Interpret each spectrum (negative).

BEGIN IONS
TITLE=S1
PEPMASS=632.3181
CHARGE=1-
68.9949 12 CH2NaO2-
112.9860 100 C2H2NaO4-
279.2334 4
300.9561 2
END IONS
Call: Tentative composition C28H52NNaO11P-. This ion alone may not settle the call. Retention 4.2 min. Collision energy 28.

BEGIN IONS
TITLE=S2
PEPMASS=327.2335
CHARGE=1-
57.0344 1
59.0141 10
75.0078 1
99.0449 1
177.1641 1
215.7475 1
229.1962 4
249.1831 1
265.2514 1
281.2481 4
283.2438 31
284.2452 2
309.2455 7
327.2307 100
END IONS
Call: Candidate ion formulas, none certain: C22H31O2- 0.70. The first would be C22H32O2 as [M-H]-. Assuming C22H31O2-: fragment formulas: 283.2438 C21H31-, 229.1962 C17H25-, 59.0141 C2H3O2-. Neutral losses: CO2 to 283.2438. Retention 4.1 min. Collision energy 28.

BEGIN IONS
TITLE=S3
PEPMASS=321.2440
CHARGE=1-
59.0139 3 C2H3O2-
183.1031 16 C10H15O3-
195.1388 22 C12H19O2-
259.2431 4 C19H31- (CH2O3 lost)
264.1330 3
272.7762 3
275.1506 6
300.9655 9
303.2337 37 C20H31O2- (H2O lost)
321.2447 100 C20H33O3- (precursor)
END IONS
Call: Likely formula C20H34O3 ([M-H]-, ion C20H33O3-). Retention 4.0 min. Collision energy 28.

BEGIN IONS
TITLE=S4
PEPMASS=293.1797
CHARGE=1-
96.9604 25 HO4S-
125.0978 1 C8H13O-
149.0979 1
185.1185 4 C10H17O3-
185.1355 1
193.1596 1 C13H21O-
197.1179 1 C11H17O3- (C3H12OS lost)
221.1541 1
236.1047 1
249.1841 1
249.2234 1
293.1794 100 C14H29O4S- (precursor)
END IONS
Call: Likely formula C14H30O4S ([M-H]-, ion C14H29O4S-). Likely class: Organic sulfuric acids and derivatives. Retention 4.2 min. Collision energy 28.
Ranked candidates for C14H30O4S [M-H]-: Myristyl sulfate, CCCCCCCCCCCCCCOS(=O)(=O)O: 0.30; sodium-tetradecyl-sulfate, CCCCC(CC)CCC(CC(C)C)OS(=O)(=O)O: 0.11; not listed: 0.59

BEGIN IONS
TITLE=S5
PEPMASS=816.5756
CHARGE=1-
112.9859 3
169.1241 3
279.2332 38 C18H31O2-
280.2363 4
297.2444 100 C18H33O3-
297.2832 3
298.2489 8
419.4797 2
504.3109 19 C25H47NO7P-
816.5709 4 C44H83NO10P- (precursor)
END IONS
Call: Tentative composition C44H83NO10P-. Retention 4.3 min. Collision energy 28.

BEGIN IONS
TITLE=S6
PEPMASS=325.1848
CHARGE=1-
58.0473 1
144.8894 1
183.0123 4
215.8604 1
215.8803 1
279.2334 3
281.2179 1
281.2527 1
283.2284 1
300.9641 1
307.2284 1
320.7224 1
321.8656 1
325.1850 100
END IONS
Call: Tentative composition C18H29O3S-. A better scan would help confirm this. Retention 4.1 min. Collision energy 28.

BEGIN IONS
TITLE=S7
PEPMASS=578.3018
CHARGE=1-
57.0349 3
59.0141 5 C2H3O2-
112.9861 5
242.0797 5
259.2434 4 C19H31-
300.9514 8
303.2339 100 C20H31O2-
304.2386 8
456.8939 4
528.3104 74
529.3093 8
570.3280 4
END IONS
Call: Likely formula C28H50NO7P ([M+Cl]-, ion C28H50ClNO7P-). Likely class: Glycerophospholipids. Retention 4.2 min. Collision energy 28.

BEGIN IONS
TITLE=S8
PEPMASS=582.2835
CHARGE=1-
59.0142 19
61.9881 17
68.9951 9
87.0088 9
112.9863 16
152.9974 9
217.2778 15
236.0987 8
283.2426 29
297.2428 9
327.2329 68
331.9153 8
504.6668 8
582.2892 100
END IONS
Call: Low-mass fragments fit 87.0088 C3H3O3-, 59.0142 C2H3O2-. Retention 4.1 min. Collision energy 28.

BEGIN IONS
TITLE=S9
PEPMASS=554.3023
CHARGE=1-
242.0796 3
279.2335 100 C18H31O2-
280.2362 4
300.9807 4
504.3109 42
505.3112 3
554.3002 5 C26H50ClNO7P- (precursor)
END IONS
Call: A weak lead: LPC 18:2, C26H50NO7P, [M+Cl]-. Retention 4.3 min. Collision energy 28.

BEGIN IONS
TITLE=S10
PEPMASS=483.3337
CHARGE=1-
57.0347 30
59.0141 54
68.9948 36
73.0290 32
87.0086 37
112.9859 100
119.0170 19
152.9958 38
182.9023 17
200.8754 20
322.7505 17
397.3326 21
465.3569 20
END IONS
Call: Tentative composition C27H47O7-. A better scan would help confirm this. The spectrum may be mixed. Retention 4.4 min. Collision energy 28.

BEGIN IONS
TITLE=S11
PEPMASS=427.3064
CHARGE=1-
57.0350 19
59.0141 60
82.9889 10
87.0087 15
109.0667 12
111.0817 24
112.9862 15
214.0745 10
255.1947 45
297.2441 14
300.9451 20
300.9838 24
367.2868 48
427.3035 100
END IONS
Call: Low-mass fragments fit 111.0817 C7H11O-, 109.0667 C7H9O-, 87.0087 C3H3O3-, 59.0141 C2H3O2-, 57.0350 C3H5O-. Retention 4.3 min. Collision energy 28.

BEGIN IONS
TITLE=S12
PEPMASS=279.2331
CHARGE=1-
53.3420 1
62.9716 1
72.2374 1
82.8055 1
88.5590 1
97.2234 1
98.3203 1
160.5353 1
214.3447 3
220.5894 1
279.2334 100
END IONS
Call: Tentative composition C18H31O2-. A better scan would help confirm this. Retention 4.2 min. Collision energy 28.

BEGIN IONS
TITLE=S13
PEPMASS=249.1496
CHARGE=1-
112.9862 2
154.9742 2
160.9479 1
205.1601 17 C14H21O- (CO2 lost)
212.8371 6
249.1499 100 C15H21O3- (precursor)
END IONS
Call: Likely formula C15H22O3 ([M-H]-, ion C15H21O3-). Retention 4.1 min. Collision energy 28.
Ranked candidates for C15H22O3 [M-H]-: CC1CCC2C(C(=O)O)=CC3(O)CC(C)(C)CC123: 0.26; not listed: 0.74

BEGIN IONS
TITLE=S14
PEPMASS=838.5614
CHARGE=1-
112.9861 2
135.1182 4
179.1079 15 C11H15O2-
208.1111 3
257.2285 7 C19H29-
279.2333 29 C18H31O2-
300.9507 4
301.2174 10 C20H29O2-
319.2285 100 C20H31O3-
320.2319 7
504.3109 19 C25H47NO7P-
505.3136 2
838.5596 4 C44H82NNaO10P- (precursor)
END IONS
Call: Tentative composition C44H82NNaO10P-. This ion alone may not settle the call. Retention 4.2 min. Collision energy 28.

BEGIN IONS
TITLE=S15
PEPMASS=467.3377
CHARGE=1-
57.0348 13 C3H5O-
59.0140 13 C2H3O2-
87.0088 11 C3H3O3-
199.0972 6 C10H15O4-
255.1962 8 C15H27O3-
300.9489 18
300.9913 6
325.2709 5
355.2858 19 C21H39O4-
405.3369 7 C26H45O3- (CH2O3 lost)
409.2922 6
423.3459 13
449.3246 6
467.3368 100 C27H47O6- (precursor)
END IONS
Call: Likely formula C27H48O6 ([M-H]-, ion C27H47O6-). Retention 4.2 min. Collision energy 28.

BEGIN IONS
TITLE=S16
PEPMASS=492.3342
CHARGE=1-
57.0348 14 C3H5O-
59.0143 10 C2H3O2-
61.9881 19
303.2335 100 C20H31O2-
341.8824 9
359.3764 10
449.3656 9
460.9697 8
END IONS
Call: Tentative composition C28H46NO6-. Retention 4.3 min. Collision energy 28.

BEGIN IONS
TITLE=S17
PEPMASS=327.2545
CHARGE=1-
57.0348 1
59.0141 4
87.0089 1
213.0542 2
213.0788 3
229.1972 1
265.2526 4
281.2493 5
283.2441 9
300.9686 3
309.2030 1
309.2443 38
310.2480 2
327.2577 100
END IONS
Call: Candidate ion formulas, none certain: C19H35O4- 0.94. Assuming C19H35O4-: fragments: 309.2443 C19H33O3-, 281.2493 C18H33O2-, 59.0141 C2H3O2-. Neutral losses: H2O to 309.2443, CH2O2 to 281.2493. Retention 4.2 min. Collision energy 28.

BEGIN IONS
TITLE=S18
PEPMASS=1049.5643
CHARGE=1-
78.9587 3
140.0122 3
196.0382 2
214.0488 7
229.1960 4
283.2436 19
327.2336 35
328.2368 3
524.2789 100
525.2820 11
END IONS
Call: Tentative composition C54H87N2O14P2-. Much of the strong signal is not assigned to this ion. Retention 4.0 min. Collision energy 28.

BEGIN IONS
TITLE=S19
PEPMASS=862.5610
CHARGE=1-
83.0501 57 C5H7O-
127.0405 12 C6H7O3-
133.1027 7 C10H13-
161.1336 6 C12H17-
215.1803 6 C16H23-
279.2333 50 C18H31O2-
281.2274 16 C21H29-
300.9796 11
319.2277 7 C20H31O3-
343.2284 100 C22H31O3-
344.2321 7
504.3100 29 C25H47NO7P-
505.3141 4
862.5648 14 C48H81NO10P- (precursor)
END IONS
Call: Tentative composition C48H81NO10P-. Retention 4.2 min. Collision energy 28.

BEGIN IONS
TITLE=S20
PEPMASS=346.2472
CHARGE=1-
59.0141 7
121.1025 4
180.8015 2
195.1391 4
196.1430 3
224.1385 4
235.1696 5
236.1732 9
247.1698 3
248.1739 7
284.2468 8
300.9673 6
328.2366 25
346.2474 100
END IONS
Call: Neutral losses: H2O to 328.2366. Low-mass fragments fit 121.1025 C9H13-, 59.0141 C2H3O2-. Retention 4.2 min. Collision energy 28.

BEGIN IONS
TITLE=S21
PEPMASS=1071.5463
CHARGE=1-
78.9588 7 O3P-
119.0609 3
140.0123 6
196.0372 5
214.0488 13
229.1959 4 C17H25-
283.2433 37
300.9755 5
327.2333 64
328.2380 5
458.7496 4
524.2787 100
525.2806 12
1071.5466 96 C54H86N2NaO14P2- (precursor)
END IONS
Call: Tentative composition C54H86N2NaO14P2-. This ion alone may not settle the call. Retention 4.1 min. Collision energy 28.

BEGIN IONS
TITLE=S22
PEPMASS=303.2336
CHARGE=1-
57.0347 2 C3H5O-
59.0140 6 C2H3O2-
70.9078 1
72.0762 1
73.0288 1 C3H5O2-
87.0088 2
91.9124 1
205.1957 2 C15H25- (C5H6O2 lost)
213.8822 3
257.1026 1
258.7105 1
259.2434 7 C19H31- (CO2 lost)
300.9594 1
303.2339 100 C20H31O2- (precursor)
END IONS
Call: Tentative composition C20H31O2-. A better scan would help confirm this. Retention 4.3 min. Collision energy 28.

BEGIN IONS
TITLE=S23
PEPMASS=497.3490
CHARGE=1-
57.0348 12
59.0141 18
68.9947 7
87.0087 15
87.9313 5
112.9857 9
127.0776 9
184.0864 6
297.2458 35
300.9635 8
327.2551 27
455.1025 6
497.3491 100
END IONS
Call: Low-mass fragments fit 87.0087 C3H3O3-, 59.0141 C2H3O2-, 57.0348 C3H5O-. Retention 4.2 min. Collision energy 28.

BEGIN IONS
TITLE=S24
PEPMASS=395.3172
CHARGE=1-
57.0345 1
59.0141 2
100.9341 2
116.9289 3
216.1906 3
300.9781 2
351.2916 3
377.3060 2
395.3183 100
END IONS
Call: Tentative composition C24H43O4-. Retention 4.4 min. Collision energy 28.

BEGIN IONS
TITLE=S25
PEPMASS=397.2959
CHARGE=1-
57.0348 2 C3H5O-
59.0141 4 C2H3O2-
87.0089 12 C3H3O3-
96.9605 19
99.9256 2
300.9748 8
311.2597 5 C19H35O3- (C4H6O2 lost)
335.2969 9 C22H39O2- (CH2O3 lost)
339.2537 6 C20H35O4- (C3H6O lost)
351.2904 9 C22H39O3- (CH2O2 lost)
351.3312 2
361.2785 7
379.2838 9
397.2956 100 C23H41O5- (precursor)
END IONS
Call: Ion formula C23H41O5-; adduct and structure open. The spectrum may be mixed. Retention 4.1 min. Collision energy 28.

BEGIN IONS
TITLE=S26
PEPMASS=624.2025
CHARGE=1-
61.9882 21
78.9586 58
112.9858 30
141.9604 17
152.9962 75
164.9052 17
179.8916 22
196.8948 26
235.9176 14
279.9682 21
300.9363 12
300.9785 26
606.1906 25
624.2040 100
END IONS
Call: Neutral losses: H2O to 606.1906. Retention 4.1 min. Collision energy 28.

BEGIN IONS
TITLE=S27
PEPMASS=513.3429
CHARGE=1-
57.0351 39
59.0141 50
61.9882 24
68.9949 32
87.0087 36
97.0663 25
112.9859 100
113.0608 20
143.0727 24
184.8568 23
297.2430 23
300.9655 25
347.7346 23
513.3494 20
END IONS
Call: Tentative composition C28H49O8-. A better scan would help confirm this. Retention 4.0 min. Collision energy 28.

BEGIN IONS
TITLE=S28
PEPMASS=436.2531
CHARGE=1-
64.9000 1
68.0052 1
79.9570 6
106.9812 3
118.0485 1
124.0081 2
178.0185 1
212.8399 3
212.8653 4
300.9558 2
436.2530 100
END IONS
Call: Tentative composition C24H38NO4S-. A better scan would help confirm this. Retention 4.2 min. Collision energy 28.

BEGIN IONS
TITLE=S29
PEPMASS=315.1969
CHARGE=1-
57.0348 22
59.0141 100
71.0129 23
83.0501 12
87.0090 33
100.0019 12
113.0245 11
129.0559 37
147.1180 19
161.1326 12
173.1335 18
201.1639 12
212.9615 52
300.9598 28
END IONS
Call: Low-mass fragments fit 173.1335 C13H17-, 147.1180 C11H15-, 129.0559 C6H9O3-, 113.0245 C5H5O3-, 87.0090 C3H3O3-, 59.0141 C2H3O2-, 57.0348 C3H5O-. The spectrum may be mixed. Retention 4.1 min. Collision energy 28.

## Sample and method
Species: Mus musculus
Mass spectrometer: Thermo Q Exactive HF hybrid Orbitrap
Study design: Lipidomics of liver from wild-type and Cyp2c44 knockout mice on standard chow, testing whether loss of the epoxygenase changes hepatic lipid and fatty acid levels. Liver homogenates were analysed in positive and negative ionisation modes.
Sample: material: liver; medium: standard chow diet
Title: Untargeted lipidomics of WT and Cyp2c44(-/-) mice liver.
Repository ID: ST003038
